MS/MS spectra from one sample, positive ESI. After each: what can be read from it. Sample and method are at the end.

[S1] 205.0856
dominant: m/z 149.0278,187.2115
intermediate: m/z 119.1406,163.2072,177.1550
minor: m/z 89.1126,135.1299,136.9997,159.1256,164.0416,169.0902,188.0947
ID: Ion formula C12H13O3+; adduct and structure open. A better scan would help confirm this. Much of the strong signal is not assigned to this ion. Retention 719 s.

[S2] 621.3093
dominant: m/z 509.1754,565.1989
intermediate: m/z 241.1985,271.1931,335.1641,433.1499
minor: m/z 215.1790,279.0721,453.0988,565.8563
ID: Ion formula C33H51O7P2+; adduct and structure open. A better scan would help confirm this. Much of the strong signal is not assigned to this ion. Retention 722 s.

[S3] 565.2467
dominant: m/z 215.1430 [C15H19O+],223.0517 [C11H12O3P+],271.2056 [C19H27O+],279.1142,453.1223 [C21H27O7P2+],509.1847 [C25H35O7P2+ loss of C4H8],565.2472 [C29H43O7P2+ precursor]
intermediate: m/z 159.0803 [C11H11O+],193.0412,213.1638 [C16H21+],241.0624 [C11H14O4P+],243.1743 [C17H23O+],297.1246 [C15H22O4P+],335.1768,377.0912 [C15H23O7P2+],397.0594 [C17H19O7P2+]
minor: m/z 175.0154,187.1117,197.1321,205.0412,231.0778,321.0290
ID: Best ion formula, uncertain: C29H43O7P2+. Retention 722 s.

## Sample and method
Species: Homo sapiens
Mass spectrometer: LTQ Velos ETD
Method: LC-MS/MS lipidomics, positive mode
Material: cerebrospinal fluid
Clinical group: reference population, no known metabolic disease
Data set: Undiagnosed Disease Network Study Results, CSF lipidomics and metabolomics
